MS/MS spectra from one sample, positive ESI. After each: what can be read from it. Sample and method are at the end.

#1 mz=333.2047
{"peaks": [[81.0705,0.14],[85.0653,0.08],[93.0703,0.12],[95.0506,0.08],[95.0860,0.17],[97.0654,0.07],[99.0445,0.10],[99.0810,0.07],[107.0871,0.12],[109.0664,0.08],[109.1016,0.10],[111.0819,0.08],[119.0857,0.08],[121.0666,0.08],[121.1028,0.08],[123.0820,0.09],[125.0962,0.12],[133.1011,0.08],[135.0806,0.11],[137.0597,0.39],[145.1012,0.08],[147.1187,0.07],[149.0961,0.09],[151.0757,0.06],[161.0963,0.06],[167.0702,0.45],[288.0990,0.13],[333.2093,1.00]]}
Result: By mass alone: 145.1012 C11H13+, 133.1011 C10H13+, 119.0857 C9H11+, 109.1016 C8H13+, 99.0810 C6H11O+, 99.0445 C5H7O2+, 97.0654 C6H9O+, 95.0860 C7H11+, 93.0703 C7H9+, 85.0653 C5H9O+, 81.0705 C6H9+. Formula candidates: C20H29O4+ (score 0.22, explains 73%). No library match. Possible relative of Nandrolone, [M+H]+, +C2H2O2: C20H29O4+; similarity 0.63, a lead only. tR 4.2 min.

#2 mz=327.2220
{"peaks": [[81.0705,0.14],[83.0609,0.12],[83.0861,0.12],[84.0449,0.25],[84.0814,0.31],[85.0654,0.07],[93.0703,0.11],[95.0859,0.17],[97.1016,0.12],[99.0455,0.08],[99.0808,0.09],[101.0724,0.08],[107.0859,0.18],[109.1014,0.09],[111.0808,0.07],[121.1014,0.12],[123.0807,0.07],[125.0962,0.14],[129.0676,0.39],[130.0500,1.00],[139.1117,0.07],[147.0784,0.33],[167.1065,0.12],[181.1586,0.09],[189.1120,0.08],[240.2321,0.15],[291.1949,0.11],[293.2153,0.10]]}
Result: By mass alone: 123.0807 C8H11O+, 121.1014 C9H13+, 111.0808 C7H11O+, 109.1014 C8H13+, 107.0859 C8H11+, 99.0808 C6H11O+, 97.1016 C7H13+, 95.0859 C7H11+, 93.0703 C7H9+, 85.0654 C5H9O+, 84.0814 C5H10N+, 84.0449 C4H6NO+, 83.0861 C6H11+, 83.0609 C4H7N2+, 81.0705 C6H9+. No formula scored well. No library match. tR 4.3 min.

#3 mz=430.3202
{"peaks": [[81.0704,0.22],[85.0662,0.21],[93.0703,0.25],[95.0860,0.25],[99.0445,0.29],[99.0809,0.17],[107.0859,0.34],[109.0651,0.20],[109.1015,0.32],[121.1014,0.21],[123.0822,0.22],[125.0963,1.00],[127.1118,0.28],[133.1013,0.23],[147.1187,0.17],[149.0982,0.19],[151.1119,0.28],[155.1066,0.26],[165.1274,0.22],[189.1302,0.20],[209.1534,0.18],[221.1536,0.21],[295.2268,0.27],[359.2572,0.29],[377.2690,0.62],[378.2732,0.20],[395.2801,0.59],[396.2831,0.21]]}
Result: By mass alone: 133.1013 C10H13+, 125.0963 C8H13O+, 121.1014 C9H13+, 109.1015 C8H13+, 109.0651 C7H9O+, 107.0859 C8H11+, 99.0809 C6H11O+, 99.0445 C5H7O2+, 95.0860 C7H11+, 93.0703 C7H9+, 81.0704 C6H9+. No formula scored well. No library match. tR 4.3 min.

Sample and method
Sample origin: Homo sapiens
Mass spectrometer: Q Exactive
Study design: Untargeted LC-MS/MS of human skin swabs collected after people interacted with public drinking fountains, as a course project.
Material: skin swab
Data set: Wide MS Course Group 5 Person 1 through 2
